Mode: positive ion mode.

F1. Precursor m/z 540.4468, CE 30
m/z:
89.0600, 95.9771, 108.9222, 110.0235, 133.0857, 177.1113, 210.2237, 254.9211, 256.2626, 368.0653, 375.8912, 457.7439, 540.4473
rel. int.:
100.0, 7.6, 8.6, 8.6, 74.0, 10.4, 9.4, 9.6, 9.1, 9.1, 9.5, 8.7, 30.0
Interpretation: [M+NH4]+ of C28H58O8; a weak lead is CCCCCCCCCCCCCCOCCOCCOCCOCCOCCOCCOCCO or something close to it. Likely class: Organooxygen compounds. tR 1132 s.
Structure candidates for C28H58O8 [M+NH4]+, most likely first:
  CCCCCCCCCCCCCCOCCOCCOCCOCCOCCOCCOCCO: 0.34
  none of these: 0.66

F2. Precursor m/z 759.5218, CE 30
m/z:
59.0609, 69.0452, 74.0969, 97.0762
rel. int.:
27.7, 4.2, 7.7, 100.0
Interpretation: Ranked ion formulas (unconfirmed): C37H71N6O10+, score 0.18. Small ions: 97.0762 C5H9N2+, 74.0969 C4H12N+, 59.0609 C2H7N2+. tR 1133 s.

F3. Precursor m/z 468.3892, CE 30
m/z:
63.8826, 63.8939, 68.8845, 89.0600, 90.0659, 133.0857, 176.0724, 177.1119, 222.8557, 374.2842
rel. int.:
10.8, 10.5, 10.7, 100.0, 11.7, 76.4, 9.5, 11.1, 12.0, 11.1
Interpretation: Likely formula C24H50O7 ([M+NH4]+, ion C24H54NO7+). A better scan would help confirm this. tR 1133 s.
Structure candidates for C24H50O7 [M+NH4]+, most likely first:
  Hexaethylene glycol monododecyl ether, CCCCCCCCCCCCOCCOCCOCCOCCOCCOCCO: 0.37
  none of these: 0.63

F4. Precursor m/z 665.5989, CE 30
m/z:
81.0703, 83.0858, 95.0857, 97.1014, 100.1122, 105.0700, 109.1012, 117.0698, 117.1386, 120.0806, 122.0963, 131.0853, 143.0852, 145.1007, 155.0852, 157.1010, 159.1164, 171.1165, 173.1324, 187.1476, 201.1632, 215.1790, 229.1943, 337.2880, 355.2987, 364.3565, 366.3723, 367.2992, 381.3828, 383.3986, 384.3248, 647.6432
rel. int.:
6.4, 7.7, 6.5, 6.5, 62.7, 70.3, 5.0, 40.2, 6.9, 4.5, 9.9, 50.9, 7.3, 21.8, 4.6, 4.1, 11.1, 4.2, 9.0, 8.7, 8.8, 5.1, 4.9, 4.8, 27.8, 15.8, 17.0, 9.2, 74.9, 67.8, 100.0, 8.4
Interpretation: Small ions: 131.0853 C10H11+, 122.0963 C8H12N+, 117.0698 C9H9+, 105.0700 C8H9+, 100.1122 C6H14N+. The spectrum may be mixed. tR 1132 s.

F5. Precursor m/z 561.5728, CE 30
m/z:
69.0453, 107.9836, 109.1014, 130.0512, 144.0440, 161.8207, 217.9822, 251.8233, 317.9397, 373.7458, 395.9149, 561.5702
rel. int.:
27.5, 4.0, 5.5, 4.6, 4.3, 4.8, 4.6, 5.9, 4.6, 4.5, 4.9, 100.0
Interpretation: Ranked ion formulas (unconfirmed): C37H73N2O+, score 0.08. Small ions: 109.1014 C8H13+, 69.0453 C3H5N2+. tR 1132 s.

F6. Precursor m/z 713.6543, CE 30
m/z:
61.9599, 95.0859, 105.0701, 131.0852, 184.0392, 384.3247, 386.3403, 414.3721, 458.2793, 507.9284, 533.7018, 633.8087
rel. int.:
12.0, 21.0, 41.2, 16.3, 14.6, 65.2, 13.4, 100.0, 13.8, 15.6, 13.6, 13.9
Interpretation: Small ions: 131.0852 C10H11+, 105.0701 C8H9+, 95.0859 C7H11+. tR 1133 s.

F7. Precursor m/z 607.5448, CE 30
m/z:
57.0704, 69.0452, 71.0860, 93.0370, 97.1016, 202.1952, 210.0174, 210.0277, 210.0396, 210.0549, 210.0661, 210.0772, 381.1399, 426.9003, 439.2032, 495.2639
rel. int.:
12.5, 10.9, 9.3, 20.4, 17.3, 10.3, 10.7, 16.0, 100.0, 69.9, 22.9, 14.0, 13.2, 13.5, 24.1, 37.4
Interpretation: Small ions: 97.1016 C7H13+, 71.0860 C5H11+, 69.0452 C3H5N2+, 57.0704 C4H9+. tR 1131 s.

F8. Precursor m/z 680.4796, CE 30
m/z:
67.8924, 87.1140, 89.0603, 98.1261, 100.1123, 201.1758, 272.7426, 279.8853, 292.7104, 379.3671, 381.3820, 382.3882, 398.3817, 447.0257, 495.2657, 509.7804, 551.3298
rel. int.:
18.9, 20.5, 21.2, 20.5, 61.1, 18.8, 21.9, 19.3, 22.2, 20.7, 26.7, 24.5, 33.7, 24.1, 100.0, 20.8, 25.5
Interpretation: Best ion formula, uncertain: C42H67NO4P+. Another ion of the same compound would help confirm this. tR 1133 s.

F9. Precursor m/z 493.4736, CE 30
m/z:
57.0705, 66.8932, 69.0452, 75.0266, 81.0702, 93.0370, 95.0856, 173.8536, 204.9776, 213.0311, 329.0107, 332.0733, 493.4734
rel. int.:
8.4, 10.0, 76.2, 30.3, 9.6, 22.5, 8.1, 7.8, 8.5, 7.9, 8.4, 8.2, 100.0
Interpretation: Small ions: 95.0856 C7H11+, 81.0702 C6H9+, 69.0452 C3H5N2+. tR 1132 s.

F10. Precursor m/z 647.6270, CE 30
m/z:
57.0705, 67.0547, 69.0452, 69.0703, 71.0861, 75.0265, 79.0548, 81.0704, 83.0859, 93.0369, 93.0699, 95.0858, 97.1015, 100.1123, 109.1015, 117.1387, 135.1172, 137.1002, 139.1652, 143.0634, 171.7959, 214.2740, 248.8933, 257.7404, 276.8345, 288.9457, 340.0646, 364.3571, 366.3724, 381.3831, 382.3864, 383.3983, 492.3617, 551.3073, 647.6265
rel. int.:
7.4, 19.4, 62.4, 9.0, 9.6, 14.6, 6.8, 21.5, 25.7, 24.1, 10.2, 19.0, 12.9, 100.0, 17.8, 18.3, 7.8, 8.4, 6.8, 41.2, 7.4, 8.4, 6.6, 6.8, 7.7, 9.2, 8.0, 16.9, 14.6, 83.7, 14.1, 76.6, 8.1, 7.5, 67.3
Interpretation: Small ions: 100.1123 C6H14N+, 83.0859 C6H11+, 81.0704 C6H9+, 69.0452 C3H5N2+, 67.0547 C5H7+. tR 1132 s.

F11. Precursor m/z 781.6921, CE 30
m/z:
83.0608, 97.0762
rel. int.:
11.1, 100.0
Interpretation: Small ions: 97.0762 C5H9N2+, 83.0608 C4H7N2+. tR 1132 s.

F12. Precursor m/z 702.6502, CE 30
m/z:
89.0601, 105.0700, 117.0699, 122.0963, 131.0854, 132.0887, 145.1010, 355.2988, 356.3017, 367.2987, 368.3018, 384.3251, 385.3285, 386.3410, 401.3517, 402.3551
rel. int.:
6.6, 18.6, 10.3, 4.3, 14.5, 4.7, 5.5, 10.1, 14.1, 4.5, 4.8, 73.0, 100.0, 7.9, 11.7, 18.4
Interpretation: Small ions: 145.1010 C11H13+, 131.0854 C10H11+, 117.0699 C9H9+, 105.0700 C8H9+, 89.0601 C4H9O2+. The spectrum may be mixed. tR 1132 s.

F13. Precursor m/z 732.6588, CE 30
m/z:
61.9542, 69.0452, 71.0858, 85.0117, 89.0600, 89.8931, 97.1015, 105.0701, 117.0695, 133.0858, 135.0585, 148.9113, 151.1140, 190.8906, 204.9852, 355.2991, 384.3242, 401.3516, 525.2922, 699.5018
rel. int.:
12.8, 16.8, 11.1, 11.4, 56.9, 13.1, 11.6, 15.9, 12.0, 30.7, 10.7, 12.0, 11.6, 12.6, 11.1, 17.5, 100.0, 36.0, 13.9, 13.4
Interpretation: Small ions: 133.0858 C6H13O3+, 117.0695 C9H9+, 105.0701 C8H9+, 89.0600 C4H9O2+, 69.0452 C3H5N2+. Possible markers: 133.0858 (polyethylene glycol unit), 89.0600 (polyethylene glycol unit). tR 1133 s.

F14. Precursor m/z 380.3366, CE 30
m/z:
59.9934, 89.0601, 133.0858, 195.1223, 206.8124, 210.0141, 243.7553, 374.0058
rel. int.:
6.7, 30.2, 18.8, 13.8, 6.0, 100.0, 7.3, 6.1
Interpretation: Best ion formula, uncertain: C20H46NO5+. Some main peaks are unassigned, so the spectrum may be mixed. tR 1133 s.

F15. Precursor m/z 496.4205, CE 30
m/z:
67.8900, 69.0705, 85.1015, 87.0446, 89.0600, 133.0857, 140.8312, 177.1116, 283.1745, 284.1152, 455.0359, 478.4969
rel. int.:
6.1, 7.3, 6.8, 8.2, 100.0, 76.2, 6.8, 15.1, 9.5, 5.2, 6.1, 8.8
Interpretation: Likely formula C26H54O7 ([M+NH4]+, ion C26H58NO7+). tR 1132 s.
Structure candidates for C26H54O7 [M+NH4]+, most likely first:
  3,6,9,12,15,18-Hexaoxadotriacontan-1-ol, CCCCCCCCCCCCCCOCCOCCOCCOCCOCCOCCO: 0.30
  CCCCCCCCCCCCC(C)OCCOCCOCCOCCOCCOCCO (in silico): 0.07
  none of these: 0.63

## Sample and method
Mass spectrometer: Thermo Q Exactive HF-X Orbitrap
Study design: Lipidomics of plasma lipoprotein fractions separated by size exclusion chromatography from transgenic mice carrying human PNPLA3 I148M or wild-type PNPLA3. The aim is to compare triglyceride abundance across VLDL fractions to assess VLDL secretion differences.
Run type: pooled QC
Method: reversed phase C30, polarity switching
Sample metadata: chromatography: Reversed phase; Thermo Accucore C30 (150 x 2.1 mm, 2.6 µm); material: Blood (plasma); sec fraction: QC Pool
Project: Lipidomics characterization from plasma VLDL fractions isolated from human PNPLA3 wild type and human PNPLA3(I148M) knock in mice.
